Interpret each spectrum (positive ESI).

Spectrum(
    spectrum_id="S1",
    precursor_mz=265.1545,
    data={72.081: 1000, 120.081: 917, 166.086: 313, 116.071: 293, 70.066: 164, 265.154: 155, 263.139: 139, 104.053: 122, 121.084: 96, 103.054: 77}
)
C14H21N2O3+; most likely C14H20N2O3 as [M+H]+. No structure assigned. Class: Carboxylic acids and derivatives. RT 2.7 min.
Assigned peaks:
- 70.066 C4H8N+ (loss of C10H13NO3)
- 72.081 C4H10N+ (loss of C10H11NO3)
- 103.054 C8H7+ (loss of C6H14N2O3)
- 116.071 C5H10NO2+ (loss of C9H11NO)
- 120.081 C8H10N+ (loss of C6H11NO3)
- 166.086 C9H12NO2+ (loss of C5H9NO)
- 265.154 C14H21N2O3+ precursor
Ranked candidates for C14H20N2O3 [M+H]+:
- Valylphenylalanine, CC(C)C(N)C(=O)NC(Cc1ccccc1)C(=O)O 0.10
- something else 0.90

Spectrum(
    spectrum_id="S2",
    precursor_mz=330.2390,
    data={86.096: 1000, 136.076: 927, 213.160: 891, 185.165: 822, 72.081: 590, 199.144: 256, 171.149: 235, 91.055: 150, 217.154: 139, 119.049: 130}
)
C16H32N3O4+; most likely C16H31N3O4 as [M+H]+. No structure assigned. RT 4.7 min.
Assigned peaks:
- 72.081 C4H10N+
- 86.096 C5H12N+
- 91.055 C7H7+
- 119.049 C8H7O+
- 136.076 C8H10NO+ (loss of C8H22N2O3)
- 171.149 C9H19N2O+ (loss of C7H13NO3)
- 185.165 C10H21N2O+ (loss of C6H11NO3)
- 199.144 C10H19N2O2+ (loss of C6H13NO2)
- 213.160 C11H21N2O2+ (loss of C5H11NO2)
- 217.154 C10H21N2O3+ (loss of C6H11NO)
Ranked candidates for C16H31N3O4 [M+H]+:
- Leu-Val-Val, CC(C)CC(N)C(=O)NC(C(=O)NC(C(=O)O)C(C)C)C(C)C 0.11
- Ile-Val-Val, CCC(C)C(N)C(=O)NC(C(=O)NC(C(=O)O)C(C)C)C(C)C 0.05
- Val-Ile-Val, CCC(C)C(NC(=O)C(N)C(C)C)C(=O)NC(C(=O)O)C(C)C 0.05
- Val-Leu-Val, CC(C)CC(NC(=O)C(N)C(C)C)C(=O)NC(C(=O)O)C(C)C 0.03
- something else 0.76

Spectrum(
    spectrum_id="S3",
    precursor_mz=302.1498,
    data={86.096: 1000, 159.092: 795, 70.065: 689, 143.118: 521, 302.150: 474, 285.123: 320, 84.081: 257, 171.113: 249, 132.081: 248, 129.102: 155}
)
Likely trp-pro, NC(Cc1c[nH]c2ccccc12)C(=O)N1CCCC1C(=O)O or a close isomer (C16H19N3O3, [M+H]+). Class: Carboxylic acids and derivatives. RT 5.1 min.
Assigned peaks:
- 70.065 C4H8N+
- 84.081 C5H10N+
- 86.096 C5H12N+
- 129.102 C6H13N2O+ (loss of C10H7NO2)
- 132.081 C9H10N+ (loss of C7H10N2O3)
- 143.118 C7H15N2O+ (loss of C9H5NO2)
- 159.092 C10H11N2+ (loss of C6H9NO3)
- 171.113 C8H15N2O2+ (loss of C8H5NO)
- 285.123 C16H17N2O3+ (loss of NH3)
- 302.150 C16H20N3O3+ precursor
Ranked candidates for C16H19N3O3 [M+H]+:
- trp-pro, NC(Cc1c[nH]c2ccccc12)C(=O)N1CCCC1C(=O)O 0.78
- something else 0.22

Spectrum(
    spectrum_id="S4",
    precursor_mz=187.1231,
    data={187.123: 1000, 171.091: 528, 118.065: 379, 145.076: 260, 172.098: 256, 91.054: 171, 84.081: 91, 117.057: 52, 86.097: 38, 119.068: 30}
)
[M+H]+ of C12H14N2; best candidate, uncertain: 5-phenyl-2-propan-2-yl-1H-imidazole, CC(C)c1ncc(-c2ccccc2)[nH]1. Class: Azoles. RT 5.2 min.
Assigned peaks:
- 84.081 C5H10N+ (loss of C7H5N)
- 91.054 C7H7+ (loss of C5H8N2)
- 118.065 C8H8N+ (loss of C4H7N)
- 145.076 C9H9N2+ (loss of C3H6)
- 171.091 C11H11N2+ (loss of CH4)
- 187.123 C12H15N2+ precursor
Ranked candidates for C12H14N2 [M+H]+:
- 5-phenyl-2-propan-2-yl-1H-imidazole, CC(C)c1ncc(-c2ccccc2)[nH]1 0.64
- 2-propan-2-yl-1H-cycloocta[d]imidazole, CC(C)c1nc2c([nH]1)C=CC=CC=C2 0.07
- 2-propan-2-yl-7H-cyclohepta[d]pyrimidine, CC(C)c1ncc2c(n1)C=CCC=C2 0.03
- something else 0.26

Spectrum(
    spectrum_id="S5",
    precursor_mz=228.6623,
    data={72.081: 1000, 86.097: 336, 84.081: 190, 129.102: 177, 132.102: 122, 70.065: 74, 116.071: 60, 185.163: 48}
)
No confident match or formula. RT 5.2 min.

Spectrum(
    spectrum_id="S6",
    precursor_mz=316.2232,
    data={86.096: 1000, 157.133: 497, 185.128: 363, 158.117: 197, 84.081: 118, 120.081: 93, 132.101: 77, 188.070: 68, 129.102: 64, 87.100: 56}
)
Tentatively Ala-Leu-Ile, CCC(C)C(NC(=O)C(CC(C)C)NC(=O)C(C)N)C(=O)O or a related isomer (C15H29N3O4, [M+H]+). RT 5.3 min.
Assigned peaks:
- 84.081 C5H10N+
- 86.096 C5H12N+
- 120.081 C8H10N+ (loss of C7H20N2O4)
- 129.102 C6H13N2O+ (loss of C9H17NO3)
- 132.101 C6H14NO2+ (loss of C9H16N2O2)
- 157.133 C8H17N2O+ (loss of C7H13NO3)
- 158.117 C8H16NO2+ (loss of C7H14N2O2)
- 185.128 C9H17N2O2+ (loss of C6H13NO2)

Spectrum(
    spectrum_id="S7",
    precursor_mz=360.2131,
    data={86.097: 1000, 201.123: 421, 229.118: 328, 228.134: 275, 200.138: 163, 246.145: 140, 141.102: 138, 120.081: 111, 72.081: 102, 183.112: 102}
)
Tentatively Leu-Asp-Ile, CCC(C)C(NC(=O)C(CC(=O)O)NC(=O)C(N)CC(C)C)C(=O)O or a related isomer (C16H29N3O6, [M+H]+). RT 5.4 min.
Assigned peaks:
- 72.081 C4H10N+
- 86.097 C5H12N+
- 120.081 C8H10N+
- 141.102 C7H13N2O+
- 183.112 C9H15N2O2+ (loss of C7H15NO4)
- 201.123 C9H17N2O3+ (loss of C7H13NO3)
- 228.134 C10H18N3O3+ (loss of C6H12O3)
- 229.118 C10H17N2O4+ (loss of C6H13NO2)
- 246.145 C10H20N3O4+ (loss of C6H10O2)
Ranked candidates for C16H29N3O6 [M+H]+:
- Ile-Asp-Ile, CCC(C)C(N)C(=O)NC(CC(=O)O)C(=O)NC(C(=O)O)C(C)CC 0.13
- Leu-Asp-Ile, CCC(C)C(NC(=O)C(CC(=O)O)NC(=O)C(N)CC(C)C)C(=O)O 0.08
- Ile-Asp-Leu, CCC(C)C(N)C(=O)NC(CC(=O)O)C(=O)NC(CC(C)C)C(=O)O 0.06
- Leu-Asp-Leu, CC(C)CC(N)C(=O)NC(CC(=O)O)C(=O)NC(CC(C)C)C(=O)O 0.06
- something else 0.67

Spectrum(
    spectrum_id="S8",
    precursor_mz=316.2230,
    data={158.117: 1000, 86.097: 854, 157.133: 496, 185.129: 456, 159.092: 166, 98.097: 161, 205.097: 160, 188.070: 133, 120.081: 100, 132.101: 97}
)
C15H30N3O4+; most likely C15H29N3O4 as [M+H]+. No structure assigned. A better scan would help confirm this. RT 5.6 min.
Assigned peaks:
- 86.097 C5H12N+
- 98.097 C6H12N+
- 120.081 C8H10N+ (loss of C7H20N2O4)
- 132.101 C6H14NO2+ (loss of C9H16N2O2)
- 157.133 C8H17N2O+ (loss of C7H13NO3)
- 158.117 C8H16NO2+ (loss of C7H14N2O2)
- 159.092 C10H11N2+ (loss of C5H19NO4)
- 185.129 C9H17N2O2+ (loss of C6H13NO2)

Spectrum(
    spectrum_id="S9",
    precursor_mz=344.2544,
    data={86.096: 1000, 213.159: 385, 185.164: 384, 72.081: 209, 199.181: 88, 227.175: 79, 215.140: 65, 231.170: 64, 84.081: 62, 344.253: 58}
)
Tentatively Val-Leu-Ile, CCC(C)C(NC(=O)C(CC(C)C)NC(=O)C(N)C(C)C)C(=O)O or a related isomer (C17H33N3O4, [M+H]+). Class: Polypeptides. RT 5.7 min.
Assigned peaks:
- 72.081 C4H10N+
- 84.081 C5H10N+
- 86.096 C5H12N+
- 185.164 C10H21N2O+ (loss of C7H13NO3)
- 199.181 C11H23N2O+ (loss of C6H11NO3)
- 213.159 C11H21N2O2+ (loss of C6H13NO2)
- 215.140 C10H19N2O3+ (loss of C7H15NO)
- 227.175 C12H23N2O2+ (loss of C5H11NO2)
- 231.170 C11H23N2O3+ (loss of C6H11NO)
- 344.253 C17H34N3O4+ precursor
Ranked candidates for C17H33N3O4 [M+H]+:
- Val-Ile-Ile, CCC(C)C(NC(=O)C(NC(=O)C(N)C(C)C)C(C)CC)C(=O)O 0.06
- Val-Ile-Leu, CCC(C)C(NC(=O)C(N)C(C)C)C(=O)NC(CC(C)C)C(=O)O 0.04
- Val-Leu-Ile, CCC(C)C(NC(=O)C(CC(C)C)NC(=O)C(N)C(C)C)C(=O)O 0.03
- something else 0.87

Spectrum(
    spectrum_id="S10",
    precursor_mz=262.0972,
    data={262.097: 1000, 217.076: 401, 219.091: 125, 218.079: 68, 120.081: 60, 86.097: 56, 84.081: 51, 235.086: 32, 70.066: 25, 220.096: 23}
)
[M+H]+ of C16H11N3O; best candidate, uncertain: 10H-indolo[3,2-b]quinoline-11-carboxamide, NC(=O)c1c2ccccc2nc2c1[nH]c1ccccc12. RT 5.8 min.
Assigned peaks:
- 217.076 C15H9N2+ (loss of CH3NO)
- 219.091 C15H11N2+ (loss of HNCO)
- 235.086 C15H11N2O+ (loss of HCN)
- 262.097 C16H12N3O+ precursor
Ranked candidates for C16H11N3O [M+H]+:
- 10H-indolo[3,2-b]quinoline-11-carboxamide, NC(=O)c1c2ccccc2nc2c1[nH]c1ccccc12 0.62
- something else 0.38

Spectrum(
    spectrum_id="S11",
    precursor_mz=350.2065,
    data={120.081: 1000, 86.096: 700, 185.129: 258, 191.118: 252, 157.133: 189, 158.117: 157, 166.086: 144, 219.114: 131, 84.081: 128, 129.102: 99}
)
Tentatively Ala-Phe-Ile, CCC(C)C(NC(=O)C(Cc1ccccc1)NC(=O)C(C)N)C(=O)O or a related isomer (C18H27N3O4, [M+H]+). RT 5.9 min.
Assigned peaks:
- 84.081 C5H10N+
- 86.096 C5H12N+
- 120.081 C8H10N+
- 129.102 C6H13N2O+
- 157.133 C8H17N2O+ (loss of C10H11NO3)
- 158.117 C8H16NO2+ (loss of C10H12N2O2)
- 166.086 C9H12NO2+ (loss of C9H16N2O2)
- 185.129 C9H17N2O2+ (loss of C9H11NO2)
- 191.118 C11H15N2O+ (loss of C7H13NO3)
- 219.114 C12H15N2O2+ (loss of C6H13NO2)
Ranked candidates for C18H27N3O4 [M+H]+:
- Ala-Phe-Leu, CC(C)CC(NC(=O)C(Cc1ccccc1)NC(=O)C(C)N)C(=O)O 0.16
- Ala-Phe-Ile, CCC(C)C(NC(=O)C(Cc1ccccc1)NC(=O)C(C)N)C(=O)O 0.12
- something else 0.72

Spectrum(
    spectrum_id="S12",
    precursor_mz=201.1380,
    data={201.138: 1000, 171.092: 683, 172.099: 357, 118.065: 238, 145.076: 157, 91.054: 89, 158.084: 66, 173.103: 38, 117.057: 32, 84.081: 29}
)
[M+H]+ of C13H16N2; best candidate, uncertain: 2-butan-2-yl-5-phenyl-1H-imidazole, CCC(C)c1ncc(-c2ccccc2)[nH]1. Class: Azoles. RT 5.9 min.
Assigned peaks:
- 84.081 C5H10N+ (loss of C8H7N)
- 91.054 C7H7+ (loss of C6H10N2)
- 118.065 C8H8N+ (loss of C5H9N)
- 145.076 C9H9N2+ (loss of C4H8)
- 171.092 C11H11N2+ (loss of C2H6)
- 172.099 C11H12N2+•
- 201.138 C13H17N2+ precursor
Ranked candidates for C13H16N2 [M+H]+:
- 2-butan-2-yl-5-phenyl-1H-imidazole, CCC(C)c1ncc(-c2ccccc2)[nH]1 0.66
- 2-(2-methylpropyl)-5-phenyl-1H-imidazole, CC(C)Cc1ncc(-c2ccccc2)[nH]1 0.04
- something else 0.30

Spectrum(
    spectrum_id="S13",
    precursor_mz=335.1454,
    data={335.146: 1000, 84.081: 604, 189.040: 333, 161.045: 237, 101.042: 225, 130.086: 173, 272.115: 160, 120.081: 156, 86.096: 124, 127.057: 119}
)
[M+H]+ of C14H26N2O3S2; best candidate, uncertain: Lipoyllysine, NC(CCCCNC(=O)CCCCC1CCSS1)C(=O)O. Class: Dithiolanes. RT 6.0 min.
Assigned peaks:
- 84.081 C5H10N+
- 86.096 C5H12N+
- 101.042 C5H9S+
- 120.081 C8H10N+
- 127.057 C7H11S+
- 130.086 C6H12NO2+
- 161.045 C7H13S2+ (loss of C7H14N2O3)
- 189.040 C8H13OS2+ (loss of C6H14N2O2)
- 272.115 C13H22NOS2+ (loss of CH5NO2)
- 335.146 C14H27N2O3S2+ precursor
Ranked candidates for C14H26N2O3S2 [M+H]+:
- Lipoyllysine, NC(CCCCNC(=O)CCCCC1CCSS1)C(=O)O 0.56
- something else 0.44

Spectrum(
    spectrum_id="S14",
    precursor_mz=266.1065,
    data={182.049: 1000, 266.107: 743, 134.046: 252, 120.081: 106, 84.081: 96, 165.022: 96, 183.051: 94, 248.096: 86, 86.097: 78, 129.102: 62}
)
Tentatively CSc1nc(NCC=C(C)CO)c2[nH]cnc2n1 or a related isomer (C11H15N5OS, [M+H]+). Class: Imidazopyrimidines. RT 6.0 min.
Assigned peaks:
- 84.081 C5H10N+ (loss of C6H6N4OS)
- 86.097 C5H12N+ (loss of C6H4N4OS)
- 120.081 C8H10N+ (loss of C3H6N4OS)
- 129.102 C6H13N2O+ (loss of C5H3N3S)
- 134.046 C5H4N5+ (loss of C6H12OS)
- 182.049 C6H8N5S+ (loss of C5H8O)
- 248.096 C11H14N5S+ (loss of H2O)
- 266.107 C11H16N5OS+ precursor
Ranked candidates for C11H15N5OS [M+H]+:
- CSc1nc(NCC=C(C)CO)c2[nH]cnc2n1 0.42
- something else 0.58

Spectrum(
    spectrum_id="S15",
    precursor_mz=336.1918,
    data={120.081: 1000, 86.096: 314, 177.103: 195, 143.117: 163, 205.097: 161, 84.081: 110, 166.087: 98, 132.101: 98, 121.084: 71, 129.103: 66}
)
Tentatively Gly-Leu-Phe, CC(C)CC(NC(=O)CN)C(=O)NC(Cc1ccccc1)C(=O)O or a related isomer (C17H25N3O4, [M+H]+). RT 6.2 min.
Assigned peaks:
- 84.081 C5H10N+
- 86.096 C5H12N+
- 120.081 C8H10N+
- 129.103 C6H13N2O+
- 132.101 C6H14NO2+
- 143.117 C7H15N2O+ (loss of C10H11NO3)
- 166.087 C9H12NO2+ (loss of C8H14N2O2)
- 177.103 C10H13N2O+ (loss of C7H13NO3)
- 205.097 C11H13N2O2+ (loss of C6H13NO2)
Ranked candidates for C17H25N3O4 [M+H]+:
- Gly-Leu-Phe, CC(C)CC(NC(=O)CN)C(=O)NC(Cc1ccccc1)C(=O)O 0.29
- Gly-Phe-Leu, CC(C)CC(NC(=O)C(Cc1ccccc1)NC(=O)CN)C(=O)O 0.05
- Gly-Phe-Ile, CCC(C)C(NC(=O)C(Cc1ccccc1)NC(=O)CN)C(=O)O 0.05
- Gly-Ile-Phe, CCC(C)C(NC(=O)CN)C(=O)NC(Cc1ccccc1)C(=O)O 0.05
- something else 0.56

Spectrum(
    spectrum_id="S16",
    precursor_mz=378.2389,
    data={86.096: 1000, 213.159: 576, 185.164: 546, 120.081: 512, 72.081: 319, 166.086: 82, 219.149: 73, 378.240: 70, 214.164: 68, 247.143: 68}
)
Tentatively Val-Ile-Phe, CCC(C)C(NC(=O)C(N)C(C)C)C(=O)NC(Cc1ccccc1)C(=O)O or a related isomer (C20H31N3O4, [M+H]+). Class: Polypeptides. RT 6.3 min.
Assigned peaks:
- 72.081 C4H10N+
- 86.096 C5H12N+
- 120.081 C8H10N+
- 166.086 C9H12NO2+
- 185.164 C10H21N2O+ (loss of C10H11NO3)
- 213.159 C11H21N2O2+ (loss of C9H11NO2)
- 219.149 C13H19N2O+ (loss of C7H13NO3)
- 247.143 C14H19N2O2+ (loss of C6H13NO2)
- 378.240 C20H32N3O4+ precursor
Ranked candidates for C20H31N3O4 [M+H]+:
- Val-Leu-Phe, CC(C)CC(NC(=O)C(N)C(C)C)C(=O)NC(Cc1ccccc1)C(=O)O 0.19
- Val-Ile-Phe, CCC(C)C(NC(=O)C(N)C(C)C)C(=O)NC(Cc1ccccc1)C(=O)O 0.08
- something else 0.73

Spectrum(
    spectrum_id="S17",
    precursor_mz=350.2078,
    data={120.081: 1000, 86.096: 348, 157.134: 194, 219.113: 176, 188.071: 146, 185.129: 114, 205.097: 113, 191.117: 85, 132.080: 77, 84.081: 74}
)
Tentatively Ala-Phe-Ile, CCC(C)C(NC(=O)C(Cc1ccccc1)NC(=O)C(C)N)C(=O)O or a related isomer (C18H27N3O4, [M+H]+). RT 6.3 min.
Assigned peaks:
- 84.081 C5H10N+
- 86.096 C5H12N+
- 120.081 C8H10N+
- 132.080 C9H10N+
- 157.134 C8H17N2O+ (loss of C10H11NO3)
- 185.129 C9H17N2O2+ (loss of C9H11NO2)
- 188.071 C11H10NO2+ (loss of C7H18N2O2)
- 191.117 C11H15N2O+ (loss of C7H13NO3)
- 205.097 C11H13N2O2+ (loss of C7H15NO2)
- 219.113 C12H15N2O2+ (loss of C6H13NO2)
Ranked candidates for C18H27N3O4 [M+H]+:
- Ala-Phe-Leu, CC(C)CC(NC(=O)C(Cc1ccccc1)NC(=O)C(C)N)C(=O)O 0.16
- Ala-Phe-Ile, CCC(C)C(NC(=O)C(Cc1ccccc1)NC(=O)C(C)N)C(=O)O 0.12
- something else 0.72

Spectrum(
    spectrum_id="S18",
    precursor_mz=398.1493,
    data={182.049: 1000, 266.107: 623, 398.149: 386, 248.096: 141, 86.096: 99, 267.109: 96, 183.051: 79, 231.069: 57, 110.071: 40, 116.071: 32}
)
[M+H]+ of C16H23N5O5S; best candidate, uncertain: 2-Methylthioribosyl-trans-zeatin, CSc1nc(NCC=C(C)CO)c2ncn(C3OC(CO)C(O)C3O)c2n1. RT 6.4 min.
Assigned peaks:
- 86.096 C5H12N+
- 182.049 C6H8N5S+
- 266.107 C11H16N5OS+ (loss of C5H8O4)
- 398.149 C16H24N5O5S+ precursor
Ranked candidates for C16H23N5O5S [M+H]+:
- 2-Methylthioribosyl-trans-zeatin, CSc1nc(NCC=C(C)CO)c2ncn(C3OC(CO)C(O)C3O)c2n1 0.68
- something else 0.32

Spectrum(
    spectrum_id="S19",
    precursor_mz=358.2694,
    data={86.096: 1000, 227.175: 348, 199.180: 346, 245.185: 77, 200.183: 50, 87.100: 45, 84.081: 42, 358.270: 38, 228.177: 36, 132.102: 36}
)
C18H36N3O4+; most likely C18H35N3O4 as [M+H]+. No structure assigned. RT 6.5 min.
Assigned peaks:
- 84.081 C5H10N+
- 86.096 C5H12N+
- 199.180 C11H23N2O+ (loss of C7H13NO3)
- 227.175 C12H23N2O2+ (loss of C6H13NO2)
- 245.185 C12H25N2O3+ (loss of C6H11NO)
- 358.270 C18H36N3O4+ precursor
Ranked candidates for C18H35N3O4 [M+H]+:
- Leu-leu-leu, CC(C)CC(N)C(=O)NC(CC(C)C)C(=O)NC(CC(C)C)C(=O)O 0.15
- Ile-Ile-Ile, CCC(C)C(N)C(=O)NC(C(=O)NC(C(=O)O)C(C)CC)C(C)CC 0.04
- something else 0.81

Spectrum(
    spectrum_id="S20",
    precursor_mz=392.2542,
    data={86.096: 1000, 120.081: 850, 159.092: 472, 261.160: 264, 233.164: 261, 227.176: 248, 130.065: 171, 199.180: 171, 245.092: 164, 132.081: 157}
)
Tentatively Phe-Leu-Ile, CCC(C)C(NC(=O)C(CC(C)C)NC(=O)C(N)Cc1ccccc1)C(=O)O or a related isomer (C21H33N3O4, [M+H]+). Class: Polypeptides. A better scan would help confirm this. RT 7.0 min.
Assigned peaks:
- 86.096 C5H12N+
- 120.081 C8H10N+
- 130.065 C9H8N+
- 132.081 C9H10N+
- 159.092 C10H11N2+
- 199.180 C11H23N2O+ (loss of C10H11NO3)
- 227.176 C12H23N2O2+ (loss of C9H11NO2)
- 233.164 C14H21N2O+ (loss of C7H13NO3)
- 261.160 C15H21N2O2+ (loss of C6H13NO2)

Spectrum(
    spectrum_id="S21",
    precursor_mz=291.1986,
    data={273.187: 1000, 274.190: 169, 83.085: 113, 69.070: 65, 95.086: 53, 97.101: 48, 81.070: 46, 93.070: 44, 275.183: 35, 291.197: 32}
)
Precursor loses H2O to 273.187. Candidate ion formulas, none certain: C15H31O3S+, score 0.77. The first would be C15H30O3S as [M+H]+. If C15H31O3S+: fragments: 273.187 C15H29O2S+, 97.101 C7H13+, 95.086 C7H11+, 93.070 C7H9+, 83.085 C6H11+, 81.070 C6H9+, 69.070 C5H9+. RT 10.3 min.

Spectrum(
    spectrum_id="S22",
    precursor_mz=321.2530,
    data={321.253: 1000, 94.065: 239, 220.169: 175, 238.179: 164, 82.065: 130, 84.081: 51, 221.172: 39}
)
Ion formula probably C19H33N2O2+. RT 10.3 min.
Assigned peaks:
- 82.065 C5H8N+
- 84.081 C5H10N+
- 94.065 C6H8N+
- 220.169 C14H22NO+ (loss of C5H11NO)
- 238.179 C14H24NO2+ (loss of C5H9N)
- 321.253 C19H33N2O2+ precursor

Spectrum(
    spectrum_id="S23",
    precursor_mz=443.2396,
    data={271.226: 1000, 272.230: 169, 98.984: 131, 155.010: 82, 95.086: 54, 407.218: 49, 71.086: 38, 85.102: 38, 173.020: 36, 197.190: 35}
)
Probably LPG 13:0, C19H39O9P, as [M+H]+. RT 10.6 min.
Assigned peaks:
- 95.086 C7H11+
- 98.984 H4O4P+
- 155.010 C3H8O5P+
- 271.226 C16H31O3+ (loss of C3H9O6P)
- 407.218 C19H36O7P+ (loss of 2 H2O)

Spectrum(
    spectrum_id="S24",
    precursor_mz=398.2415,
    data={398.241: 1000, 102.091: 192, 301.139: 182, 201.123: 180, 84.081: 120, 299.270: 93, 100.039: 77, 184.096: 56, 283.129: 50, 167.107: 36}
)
[M+Na]+ of C21H33N3O3; best candidate, uncertain: CC(C)(C)C(=O)Nc1cc(NC(=O)C(C)(C)C)cc(NC(=O)C(C)(C)C)c1. Class: Benzene and substituted derivatives. This ion alone may not settle the call. RT 10.7 min.
Assigned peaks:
- 84.081 C5H10N+
- 100.039 C4H6NO2+
- 102.091 C5H12NO+
- 167.107 C10H15O2+
- 201.123 C9H17N2O3+ (loss of C12H16NNa)
- 283.129 C16H20NaO3+ (loss of C5H13N3)
- 301.139 C14H20N3NaO3+•
- 398.241 C21H33N3NaO3+ precursor

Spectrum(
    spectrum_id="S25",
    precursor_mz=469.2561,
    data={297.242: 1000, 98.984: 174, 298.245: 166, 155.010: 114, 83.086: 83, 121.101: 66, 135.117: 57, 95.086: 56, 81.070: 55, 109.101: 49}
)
Tentatively the lipid LPG 15:1 (C21H41O9P, [M+H]+). RT 11.0 min.
Assigned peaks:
- 81.070 C6H9+
- 83.086 C6H11+
- 95.086 C7H11+
- 98.984 H4O4P+
- 109.101 C8H13+
- 121.101 C9H13+
- 135.117 C10H15+
- 155.010 C3H8O5P+
- 297.242 C18H33O3+ (loss of C3H9O6P)

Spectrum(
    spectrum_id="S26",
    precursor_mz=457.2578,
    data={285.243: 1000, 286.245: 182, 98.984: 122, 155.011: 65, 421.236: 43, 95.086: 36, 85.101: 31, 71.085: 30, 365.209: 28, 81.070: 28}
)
Tentatively the lipid LPG 14:0 (C20H41O9P, [M+H]+). RT 11.0 min.
Assigned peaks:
- 98.984 H4O4P+
- 155.011 C3H8O5P+
- 285.243 C17H33O3+ (loss of C3H9O6P)
- 421.236 C20H38O7P+ (loss of 2 H2O)

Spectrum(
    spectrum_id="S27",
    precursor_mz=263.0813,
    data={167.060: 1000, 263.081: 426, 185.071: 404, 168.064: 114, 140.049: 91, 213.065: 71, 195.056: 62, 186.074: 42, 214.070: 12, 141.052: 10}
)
[M+H]+ of C16H10N2O2; best candidate, uncertain: furan-2-yl(9H-pyrido[3,4-b]indol-1-yl)methanone, O=C(c1ccco1)c1nccc2c1[nH]c1ccccc12. RT 11.2 min.
Assigned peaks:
- 140.049 C10H6N+ (loss of C6H5NO2)
- 167.060 C11H7N2+ (loss of C5H4O2)
- 195.056 C12H7N2O+ (loss of C4H4O)
- 213.065 C12H9N2O2+ (loss of C4H2)
- 263.081 C16H11N2O2+ precursor
Ranked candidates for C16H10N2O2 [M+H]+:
- furan-2-yl(9H-pyrido[3,4-b]indol-1-yl)methanone, O=C(c1ccco1)c1nccc2c1[nH]c1ccccc12 0.66
- furan-2-yl(pyrrolo[1,2-a]quinoxalin-4-yl)methanone, O=C(c1ccco1)c1nc2ccccc2n2cccc12 0.03
- something else 0.31

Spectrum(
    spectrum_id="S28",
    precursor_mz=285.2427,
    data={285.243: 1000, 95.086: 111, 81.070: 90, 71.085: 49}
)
C17H33O3+; most likely C17H32O3 as [M+H]+. No structure assigned. RT 11.2 min.
Assigned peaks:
- 71.085 C5H11+
- 81.070 C6H9+
- 95.086 C7H11+ (loss of C10H22O3)
- 285.243 C17H33O3+ precursor
Ranked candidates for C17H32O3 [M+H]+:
- 2-tetradecyloxirane-2-carboxylic acid, CCCCCCCCCCCCCCC1(C(=O)O)CO1 0.26
- methyl 2-tridecyloxirane-2-carboxylate, CCCCCCCCCCCCCC1(C(=O)OC)CO1 0.04
- 2-Methoxy-5Z-hexadecenoic acid, CCCCCCCCCCC=CCCC(OC)C(=O)O 0.03
- something else 0.67

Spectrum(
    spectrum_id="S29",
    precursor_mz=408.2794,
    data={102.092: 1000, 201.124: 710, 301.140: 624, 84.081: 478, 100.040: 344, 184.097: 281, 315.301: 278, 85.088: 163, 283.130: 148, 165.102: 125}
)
Low-mass fragments fit 165.102 C9H13N2O+, 102.092 C5H12NO+, 100.040 C4H6NO2+, 84.081 C5H10N+. Often a marker: 84.081 (lysine or pipecolate immonium); isomers are possible. RT 11.8 min.

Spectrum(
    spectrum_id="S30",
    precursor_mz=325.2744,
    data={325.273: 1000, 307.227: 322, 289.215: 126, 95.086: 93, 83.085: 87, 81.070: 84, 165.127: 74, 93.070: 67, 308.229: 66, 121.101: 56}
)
Ion formula probably C20H37O3+. RT 12.3 min.
Assigned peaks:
- 81.070 C6H9+
- 83.085 C6H11+
- 93.070 C7H9+
- 95.086 C7H11+
- 121.101 C9H13+
- 165.127 C11H17O+ (loss of C9H20O2)
- 325.273 C20H37O3+ precursor

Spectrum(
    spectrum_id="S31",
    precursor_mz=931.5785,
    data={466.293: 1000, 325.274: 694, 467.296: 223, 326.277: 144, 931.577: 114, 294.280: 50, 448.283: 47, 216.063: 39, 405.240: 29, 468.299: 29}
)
Ion formula probably C44H89N2O14P2+. Class: Glycerophospholipids. RT 12.5 min.
Assigned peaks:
- 294.280 C19H36NO+
- 325.274 C20H37O3+
- 931.577 C44H89N2O14P2+ precursor

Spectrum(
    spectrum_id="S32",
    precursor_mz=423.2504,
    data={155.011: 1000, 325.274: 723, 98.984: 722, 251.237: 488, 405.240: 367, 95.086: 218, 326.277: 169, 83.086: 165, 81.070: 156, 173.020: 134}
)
Tentatively the lipid LPA 17:1 (C20H39O7P, [M+H]+). RT 12.9 min.
Assigned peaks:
- 81.070 C6H9+
- 83.086 C6H11+
- 95.086 C7H11+
- 98.984 H4O4P+
- 155.011 C3H8O5P+
- 173.020 C3H10O6P+
- 251.237 C17H31O+ (loss of C3H9O6P)
- 325.274 C20H37O3+ (loss of H3PO4)
- 405.240 C20H38O6P+ (loss of H2O)

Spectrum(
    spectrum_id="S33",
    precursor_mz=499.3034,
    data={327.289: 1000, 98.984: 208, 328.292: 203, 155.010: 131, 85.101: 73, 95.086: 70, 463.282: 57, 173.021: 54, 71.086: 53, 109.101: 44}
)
Tentatively the lipid LPG 17:0 (C23H47O9P, [M+H]+). RT 12.9 min.
Assigned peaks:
- 71.086 C5H11+
- 85.101 C6H13+
- 95.086 C7H11+
- 98.984 H4O4P+
- 109.101 C8H13+
- 155.010 C3H8O5P+
- 173.021 C3H10O6P+
- 327.289 C20H39O3+ (loss of C3H9O6P)
- 463.282 C23H44O7P+ (loss of 2 H2O)

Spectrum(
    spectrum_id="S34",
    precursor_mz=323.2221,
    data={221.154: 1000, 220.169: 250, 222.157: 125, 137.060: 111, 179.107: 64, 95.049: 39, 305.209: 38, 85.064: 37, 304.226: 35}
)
Ion formula probably C19H31O4+. RT 12.9 min.
Assigned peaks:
- 137.060 C8H9O2+ (loss of C11H22O2)
- 179.107 C11H15O2+ (loss of C8H16O2)
- 221.154 C14H21O2+ (loss of C5H10O2)

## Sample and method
Organisms in the study include: Burkholderia thailandensis E264, Vibrio coralliilyticus, Pseudoalteromonas
MS platform: impact II
Material: bacterial culture from coral isolate
Extract: dried (lyophilized) material
Tags: microbeMAAST, Burkholderia, Virbrio
Repository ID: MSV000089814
